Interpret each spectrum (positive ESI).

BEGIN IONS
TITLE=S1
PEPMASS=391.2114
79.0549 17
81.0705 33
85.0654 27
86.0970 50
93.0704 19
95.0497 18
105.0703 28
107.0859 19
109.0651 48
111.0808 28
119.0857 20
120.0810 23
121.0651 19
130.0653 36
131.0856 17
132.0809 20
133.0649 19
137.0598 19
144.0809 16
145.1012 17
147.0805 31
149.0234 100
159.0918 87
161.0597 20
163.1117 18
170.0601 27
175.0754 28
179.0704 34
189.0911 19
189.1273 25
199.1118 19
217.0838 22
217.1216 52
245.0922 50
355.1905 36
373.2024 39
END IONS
Precursor loses H2O to 373.2024, 2 H2O to 355.1905. By mass alone: 159.0918 C10H11N2+, 109.0651 C7H9O+, 86.0970 C5H12N+. Observed at 5.3 min.

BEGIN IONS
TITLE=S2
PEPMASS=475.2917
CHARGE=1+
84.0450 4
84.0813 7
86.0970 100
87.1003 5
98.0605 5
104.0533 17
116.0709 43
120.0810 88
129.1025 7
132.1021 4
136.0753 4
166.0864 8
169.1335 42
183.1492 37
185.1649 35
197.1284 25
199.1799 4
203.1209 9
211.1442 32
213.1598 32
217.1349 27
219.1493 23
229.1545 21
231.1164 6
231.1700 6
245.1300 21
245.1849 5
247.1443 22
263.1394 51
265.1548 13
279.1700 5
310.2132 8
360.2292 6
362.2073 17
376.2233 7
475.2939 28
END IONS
Tentative composition C25H39N4O5+. Estimated probability 0.59. Observed at 5.3 min.

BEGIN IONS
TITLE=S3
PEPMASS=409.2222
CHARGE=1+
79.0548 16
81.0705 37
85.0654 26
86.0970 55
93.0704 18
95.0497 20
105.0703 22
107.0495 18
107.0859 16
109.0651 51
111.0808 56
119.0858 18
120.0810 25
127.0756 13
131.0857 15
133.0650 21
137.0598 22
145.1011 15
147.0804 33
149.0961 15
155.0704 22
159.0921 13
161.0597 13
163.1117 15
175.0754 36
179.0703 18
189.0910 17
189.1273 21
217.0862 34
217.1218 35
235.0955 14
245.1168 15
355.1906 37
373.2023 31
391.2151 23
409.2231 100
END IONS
Precursor loses 2 H2O to 373.2023, 3 H2O to 355.1906. By mass alone: 111.0808 C7H11O+, 109.0651 C7H9O+, 86.0970 C5H12N+. Formula candidates: C23H29N4O3+ (96% of fragment height). Observed at 5.3 min.

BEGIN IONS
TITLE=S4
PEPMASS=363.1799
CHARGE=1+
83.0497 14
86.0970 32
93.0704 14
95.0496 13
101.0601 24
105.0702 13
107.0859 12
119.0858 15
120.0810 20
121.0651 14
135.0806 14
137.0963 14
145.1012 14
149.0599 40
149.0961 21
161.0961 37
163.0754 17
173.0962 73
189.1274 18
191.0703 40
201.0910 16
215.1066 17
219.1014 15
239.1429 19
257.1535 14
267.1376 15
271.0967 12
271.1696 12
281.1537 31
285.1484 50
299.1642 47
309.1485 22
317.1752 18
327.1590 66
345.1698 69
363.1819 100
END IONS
Precursor loses H2O to 345.1698, 2 H2O to 327.1590, 3 H2O to 309.1485, CH2O2 + H2O to 299.1642. By mass alone: 149.0961 C10H13O+, 101.0601 C5H9O2+, 86.0970 C5H12N+. Observed at 5.3 min.

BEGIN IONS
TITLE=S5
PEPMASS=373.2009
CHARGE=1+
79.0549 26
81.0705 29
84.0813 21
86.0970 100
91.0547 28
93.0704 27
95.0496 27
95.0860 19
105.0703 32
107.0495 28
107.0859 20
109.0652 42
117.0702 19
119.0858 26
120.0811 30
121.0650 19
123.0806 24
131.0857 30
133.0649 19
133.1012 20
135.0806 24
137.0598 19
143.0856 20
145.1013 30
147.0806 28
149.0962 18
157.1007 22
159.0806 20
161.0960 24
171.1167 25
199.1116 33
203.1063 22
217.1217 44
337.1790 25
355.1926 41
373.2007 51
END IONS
By mass alone: 109.0652 C7H9O+, 105.0703 C8H9+, 86.0970 C5H12N+. Formula candidates: C23H25N4O+ (91% of fragment height). Observed at 5.4 min.

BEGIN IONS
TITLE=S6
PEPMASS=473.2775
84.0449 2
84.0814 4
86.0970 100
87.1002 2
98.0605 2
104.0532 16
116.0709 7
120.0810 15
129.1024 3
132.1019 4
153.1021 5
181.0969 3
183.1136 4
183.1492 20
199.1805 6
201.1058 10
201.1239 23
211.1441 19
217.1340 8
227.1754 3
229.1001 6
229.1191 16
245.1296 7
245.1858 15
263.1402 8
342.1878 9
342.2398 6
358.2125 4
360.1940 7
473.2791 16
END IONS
Likely formula C25H36N4O5 ([M+H]+, ion C25H37N4O5+). A better scan would help confirm this. Estimated probability 0.72. Observed at 5.3 min.
Ranked candidates for C25H36N4O5 [M+H]+: CCC(C)C(NC(=O)C1CCCN1)C(=O)N1CCCC1C(=O)NC(Cc1ccccc1)C(=O)O (in silico): 10%; CC(C)CC(NC(=O)C1CCCN1)C(=O)N1CCCC1C(=O)NC(Cc1ccccc1)C(=O)O (in silico): 3%; other: 87%

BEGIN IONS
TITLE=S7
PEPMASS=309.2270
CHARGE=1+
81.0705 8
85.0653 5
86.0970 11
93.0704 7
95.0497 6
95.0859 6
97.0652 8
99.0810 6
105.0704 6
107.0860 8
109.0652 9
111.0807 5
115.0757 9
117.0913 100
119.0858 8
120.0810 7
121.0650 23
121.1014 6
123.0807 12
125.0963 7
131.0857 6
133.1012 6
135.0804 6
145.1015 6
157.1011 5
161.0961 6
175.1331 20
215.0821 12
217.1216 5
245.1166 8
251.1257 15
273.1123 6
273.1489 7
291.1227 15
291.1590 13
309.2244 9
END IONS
By mass alone: 117.0913 C6H13O2+, 109.0652 C7H9O+, 86.0970 C5H12N+. Observed at 5.3 min.

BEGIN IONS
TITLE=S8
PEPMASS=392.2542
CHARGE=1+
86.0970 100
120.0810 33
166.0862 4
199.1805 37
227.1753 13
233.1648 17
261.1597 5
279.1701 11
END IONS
Tentatively Leu-Ile-Phe, CCC(C)C(NC(=O)C(N)CC(C)C)C(=O)NC(Cc1ccccc1)C(=O)O or a related isomer (C21H33N3O4, [M+H]+). Estimated probability 0.52. Observed at 5.3 min.
Ranked candidates for C21H33N3O4 [M+H]+: Leu-Leu-Phe, CC(C)CC(N)C(=O)NC(CC(C)C)C(=O)NC(Cc1ccccc1)C(=O)O: 14%; Ile-Leu-Phe, CCC(C)C(N)C(=O)NC(CC(C)C)C(=O)NC(Cc1ccccc1)C(=O)O: 5%; Ile-Ile-Phe, CCC(C)C(N)C(=O)NC(C(=O)NC(Cc1ccccc1)C(=O)O)C(C)CC: 4%; Leu-Ile-Phe, CCC(C)C(NC(=O)C(N)CC(C)C)C(=O)NC(Cc1ccccc1)C(=O)O: 3%; other: 74%

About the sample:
Study organism: Lingulodinium
Instrument: Q Exactive
Setting: coastal pier, red tide bloom
Material: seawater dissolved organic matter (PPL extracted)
Method: positive mode
Dataset: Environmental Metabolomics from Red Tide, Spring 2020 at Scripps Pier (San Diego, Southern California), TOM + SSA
